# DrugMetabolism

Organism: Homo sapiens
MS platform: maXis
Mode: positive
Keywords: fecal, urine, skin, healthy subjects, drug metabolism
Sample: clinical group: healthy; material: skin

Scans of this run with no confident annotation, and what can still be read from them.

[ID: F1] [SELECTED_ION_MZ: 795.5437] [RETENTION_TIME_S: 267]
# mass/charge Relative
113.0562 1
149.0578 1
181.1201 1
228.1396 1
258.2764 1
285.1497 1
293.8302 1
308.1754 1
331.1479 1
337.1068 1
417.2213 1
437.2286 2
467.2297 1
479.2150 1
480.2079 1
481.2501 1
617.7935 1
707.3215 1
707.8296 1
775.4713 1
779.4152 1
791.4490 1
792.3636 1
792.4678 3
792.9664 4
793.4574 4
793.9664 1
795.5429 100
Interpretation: The ion is C39H80NaO14+. This ion alone may not settle the call.

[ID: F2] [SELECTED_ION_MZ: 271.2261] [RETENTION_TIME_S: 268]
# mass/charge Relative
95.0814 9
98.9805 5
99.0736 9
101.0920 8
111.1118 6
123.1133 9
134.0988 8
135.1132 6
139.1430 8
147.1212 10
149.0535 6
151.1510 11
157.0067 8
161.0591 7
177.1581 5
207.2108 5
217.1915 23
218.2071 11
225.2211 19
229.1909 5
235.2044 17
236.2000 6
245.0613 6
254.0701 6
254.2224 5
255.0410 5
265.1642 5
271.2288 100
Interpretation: Losses from the precursor: 2 H2O to 235.2044, CH2O2 to 225.2211, CH2O2 + H2O to 207.2108.

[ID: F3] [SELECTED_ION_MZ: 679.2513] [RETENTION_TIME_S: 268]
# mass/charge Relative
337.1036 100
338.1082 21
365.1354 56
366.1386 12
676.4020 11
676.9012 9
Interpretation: Candidate ion formulas, none certain: C40H39O10+ (score 0.20, explains 79%).

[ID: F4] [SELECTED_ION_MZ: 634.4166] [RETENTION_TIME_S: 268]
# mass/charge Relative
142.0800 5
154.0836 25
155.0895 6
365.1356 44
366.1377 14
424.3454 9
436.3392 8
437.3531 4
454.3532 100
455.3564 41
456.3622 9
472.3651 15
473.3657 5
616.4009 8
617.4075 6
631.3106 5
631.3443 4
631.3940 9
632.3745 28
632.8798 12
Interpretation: Losses from the precursor: C6H10O5 to 472.3651, C6H12O6 to 454.3532.

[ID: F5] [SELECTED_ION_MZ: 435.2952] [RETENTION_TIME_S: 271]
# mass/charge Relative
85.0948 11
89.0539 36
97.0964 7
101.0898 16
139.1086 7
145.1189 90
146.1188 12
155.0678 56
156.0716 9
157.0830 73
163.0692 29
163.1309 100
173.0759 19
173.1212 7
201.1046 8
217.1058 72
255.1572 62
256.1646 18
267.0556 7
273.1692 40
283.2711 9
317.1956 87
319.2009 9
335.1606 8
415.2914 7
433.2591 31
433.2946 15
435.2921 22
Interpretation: Ion formula probably C22H43O8+. A better scan would help confirm this. Some main peaks are unassigned, so the spectrum may be mixed.

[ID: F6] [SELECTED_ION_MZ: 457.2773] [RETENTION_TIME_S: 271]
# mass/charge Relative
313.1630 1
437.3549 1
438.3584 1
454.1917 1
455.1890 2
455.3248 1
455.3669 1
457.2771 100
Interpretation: Ion formula probably C22H42NaO8+. This ion alone may not settle the call.

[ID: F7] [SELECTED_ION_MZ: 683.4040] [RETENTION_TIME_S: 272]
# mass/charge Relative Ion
89.0533 5
124.0757 3 C7H10NO+
133.0821 10
144.0733 3
166.0862 7 C9H12NO2+
177.1089 10
188.1017 4
210.1193 4
221.1372 4
232.1290 3
247.2065 4 C17H27O+
265.1643 3 C12H25O6+
276.1559 4
291.2292 4
333.2172 4
337.1047 12 C20H17O5+
338.1070 10
365.1353 16 C22H21O5+
366.1411 19
367.1419 3
451.2290 3 C31H31O3+
495.2578 3
679.4567 3
680.4233 3
680.4678 7
681.3975 8
681.7466 21
683.4014 100 C42H55N2O6+ (precursor)
Interpretation: Ion formula probably C42H55N2O6+. This ion alone may not settle the call. Confidence 0.57.

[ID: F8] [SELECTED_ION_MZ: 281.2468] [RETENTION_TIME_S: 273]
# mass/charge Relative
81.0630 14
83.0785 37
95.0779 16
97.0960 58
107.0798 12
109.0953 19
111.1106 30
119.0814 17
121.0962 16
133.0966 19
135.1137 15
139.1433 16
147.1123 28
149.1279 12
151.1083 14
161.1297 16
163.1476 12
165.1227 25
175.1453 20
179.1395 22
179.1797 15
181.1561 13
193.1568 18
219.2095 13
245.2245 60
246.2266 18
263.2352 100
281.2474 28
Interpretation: The ion is C18H33O2+. Some main peaks are unassigned, so the spectrum may be mixed.

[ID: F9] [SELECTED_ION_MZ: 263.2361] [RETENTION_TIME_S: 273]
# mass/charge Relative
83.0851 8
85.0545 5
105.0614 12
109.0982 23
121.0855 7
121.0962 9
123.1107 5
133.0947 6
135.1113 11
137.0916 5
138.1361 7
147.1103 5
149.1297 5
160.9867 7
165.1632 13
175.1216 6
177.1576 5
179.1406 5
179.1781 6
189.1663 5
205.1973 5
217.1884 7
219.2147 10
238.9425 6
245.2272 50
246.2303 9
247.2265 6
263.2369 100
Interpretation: The ion is C18H31O+.

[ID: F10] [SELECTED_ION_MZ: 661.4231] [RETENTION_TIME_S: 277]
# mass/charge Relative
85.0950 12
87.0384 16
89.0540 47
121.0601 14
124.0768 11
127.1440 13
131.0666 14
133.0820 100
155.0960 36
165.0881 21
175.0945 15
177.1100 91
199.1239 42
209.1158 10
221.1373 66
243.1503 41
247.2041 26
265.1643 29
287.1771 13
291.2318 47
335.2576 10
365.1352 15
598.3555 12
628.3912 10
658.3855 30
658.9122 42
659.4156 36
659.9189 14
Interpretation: Small ions: 124.0768 C7H10NO+.

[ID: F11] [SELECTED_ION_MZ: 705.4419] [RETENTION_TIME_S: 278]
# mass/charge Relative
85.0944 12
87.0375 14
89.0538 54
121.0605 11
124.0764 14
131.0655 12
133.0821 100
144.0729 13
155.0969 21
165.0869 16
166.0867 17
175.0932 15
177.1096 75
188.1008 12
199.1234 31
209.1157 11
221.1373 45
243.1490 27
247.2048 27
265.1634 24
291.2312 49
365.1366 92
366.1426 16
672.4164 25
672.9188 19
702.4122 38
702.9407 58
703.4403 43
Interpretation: Small ions: 124.0764 C7H10NO+.

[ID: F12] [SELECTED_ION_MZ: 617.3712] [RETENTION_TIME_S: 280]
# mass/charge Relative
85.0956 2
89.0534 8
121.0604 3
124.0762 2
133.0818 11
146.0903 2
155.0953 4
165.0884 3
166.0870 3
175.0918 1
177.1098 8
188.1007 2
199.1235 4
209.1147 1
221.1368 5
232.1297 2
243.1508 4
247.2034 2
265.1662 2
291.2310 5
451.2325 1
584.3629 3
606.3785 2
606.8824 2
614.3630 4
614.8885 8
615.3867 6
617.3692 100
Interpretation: Ion formula probably C28H57O14+. A better scan would help confirm this.

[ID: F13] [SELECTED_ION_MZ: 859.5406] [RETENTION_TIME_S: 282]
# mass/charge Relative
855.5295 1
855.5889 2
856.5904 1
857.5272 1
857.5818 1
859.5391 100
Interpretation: Ion formula probably C43H80NaO15+. A better scan would help confirm this.

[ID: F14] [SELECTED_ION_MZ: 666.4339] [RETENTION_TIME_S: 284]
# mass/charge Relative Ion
89.0528 8
133.0823 10
165.0890 3 C10H13O2+
177.1118 10 C8H17O4+
184.0706 79 C5H15NO4P+
185.0721 4
221.1355 8 C10H21O5+
261.2206 4 C18H29O+
305.2458 6 C20H33O2+
319.2242 6 C20H31O3+
635.3875 4 C32H60O10P+
663.3337 18
663.4548 20
664.3387 6
664.4357 6
664.4672 10
666.4342 100 C33H65NO10P+ (precursor)
Interpretation: Ion formula probably C33H65NO10P+. Confidence 0.58.

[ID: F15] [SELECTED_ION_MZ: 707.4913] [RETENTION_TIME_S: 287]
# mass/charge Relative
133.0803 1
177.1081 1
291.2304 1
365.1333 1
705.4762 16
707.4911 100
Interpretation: The ion is C35H72NaO12+. This ion alone may not settle the call.

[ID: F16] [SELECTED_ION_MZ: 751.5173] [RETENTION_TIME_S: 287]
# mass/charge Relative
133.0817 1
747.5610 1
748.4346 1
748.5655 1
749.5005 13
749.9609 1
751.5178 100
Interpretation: The ion is C37H76NaO13+. This ion alone may not settle the call.

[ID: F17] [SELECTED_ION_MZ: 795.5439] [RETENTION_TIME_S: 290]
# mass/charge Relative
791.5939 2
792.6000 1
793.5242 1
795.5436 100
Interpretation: Ion formula probably C39H80NaO14+. This ion alone may not settle the call.

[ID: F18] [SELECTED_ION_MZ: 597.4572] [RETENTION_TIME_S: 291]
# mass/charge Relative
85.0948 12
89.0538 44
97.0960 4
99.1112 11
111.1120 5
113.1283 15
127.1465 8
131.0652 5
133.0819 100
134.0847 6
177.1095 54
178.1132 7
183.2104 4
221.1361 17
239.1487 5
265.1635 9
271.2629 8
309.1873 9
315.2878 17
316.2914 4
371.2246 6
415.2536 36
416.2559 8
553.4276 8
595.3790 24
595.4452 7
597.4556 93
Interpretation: Ion C31H65O10+, likely [M+H]+ of C31H64O10; structure open.

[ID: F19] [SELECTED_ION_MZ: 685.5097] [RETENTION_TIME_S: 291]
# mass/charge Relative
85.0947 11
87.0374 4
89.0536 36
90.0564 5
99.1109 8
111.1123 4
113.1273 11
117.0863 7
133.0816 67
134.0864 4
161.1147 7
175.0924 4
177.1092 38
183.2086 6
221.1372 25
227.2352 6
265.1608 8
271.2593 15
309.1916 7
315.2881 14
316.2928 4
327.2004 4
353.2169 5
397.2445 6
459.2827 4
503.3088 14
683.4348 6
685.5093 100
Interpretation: Ion formula probably C35H73O12+.
